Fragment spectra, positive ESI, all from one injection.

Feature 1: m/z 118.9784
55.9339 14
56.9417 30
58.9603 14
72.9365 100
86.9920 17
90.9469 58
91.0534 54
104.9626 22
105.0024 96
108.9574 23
Reads as iron adduct ion (FeC2H7O2+). Retention 9.1 min.

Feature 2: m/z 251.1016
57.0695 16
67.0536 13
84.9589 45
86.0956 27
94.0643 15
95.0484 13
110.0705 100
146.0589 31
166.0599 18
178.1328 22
Ion formula C12H15N2O4+; adduct and structure open. A better scan would help confirm this. Some main peaks are unassigned, so the spectrum may be mixed. Retention 9.1 min.

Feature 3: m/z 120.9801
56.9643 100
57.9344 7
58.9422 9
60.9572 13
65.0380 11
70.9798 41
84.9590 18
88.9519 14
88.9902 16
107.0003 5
Likely inorganic or metal-containing ion. Retention 9.1 min.

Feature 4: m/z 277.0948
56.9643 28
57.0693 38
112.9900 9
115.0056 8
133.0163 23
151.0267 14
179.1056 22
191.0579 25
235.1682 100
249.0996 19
Reads as calcium adduct ion (CaC10H21O6+). Retention 9.1 min.

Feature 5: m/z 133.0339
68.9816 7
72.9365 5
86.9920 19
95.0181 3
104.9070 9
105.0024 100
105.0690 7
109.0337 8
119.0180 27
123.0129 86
Reads as magnesium adduct ion (MgC3H9O4+). Retention 9.1 min.

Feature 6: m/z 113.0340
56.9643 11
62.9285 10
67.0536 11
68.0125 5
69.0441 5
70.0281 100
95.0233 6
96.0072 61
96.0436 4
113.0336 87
Tentatively Uracil, O=c1cc[nH]c(=O)[nH]1 (C4H4N2O2, [M+H]+). Likely class: Diazines. Retention 9.1 min.
Possible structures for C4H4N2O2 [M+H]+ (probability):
Uracil, O=c1cc[nH]c(=O)[nH]1: 0.61
something else: 0.39
Fragment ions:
68.0125 C3H2NO+ (loss of CH3NO)
69.0441 C3H5N2+ (loss of CO2)
70.0281 C3H4NO+ (loss of HNCO)
95.0233 C4H3N2O+ (loss of H2O)
96.0072 C4H2NO2+ (loss of NH3)
113.0336 precursor

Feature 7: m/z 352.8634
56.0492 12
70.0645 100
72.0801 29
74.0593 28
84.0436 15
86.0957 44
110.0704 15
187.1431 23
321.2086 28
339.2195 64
Small ions: 110.0704 C5H8N3+, 86.0957 C5H12N+, 84.0436 C4H6NO+, 74.0593 C3H8NO+, 72.0801 C4H10N+, 70.0645 C4H8N+, 56.0492 C3H6N+. Commonly read as 86.0957 (leucine or isoleucine immonium), 70.0645 (proline immonium), though other structures fit. No formula scored well. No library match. Retention 9.1 min.

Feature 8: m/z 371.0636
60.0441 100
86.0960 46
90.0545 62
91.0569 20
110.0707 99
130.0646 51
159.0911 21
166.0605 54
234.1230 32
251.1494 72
Likely siloxane background ion. A better scan would help confirm this. Retention 9.1 min.

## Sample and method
Sample origin: Homo sapiens
Acquired on: Orbitrap Fusion Lumos
Study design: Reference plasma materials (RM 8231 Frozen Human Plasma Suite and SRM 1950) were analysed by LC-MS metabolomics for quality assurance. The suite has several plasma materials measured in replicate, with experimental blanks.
Method: C18 HSS T3, positive mode
Material: plasma (NIST RM 8231 suite)
Group: suite 3 material B
Extract: cold ethanol protein precipitation
Project: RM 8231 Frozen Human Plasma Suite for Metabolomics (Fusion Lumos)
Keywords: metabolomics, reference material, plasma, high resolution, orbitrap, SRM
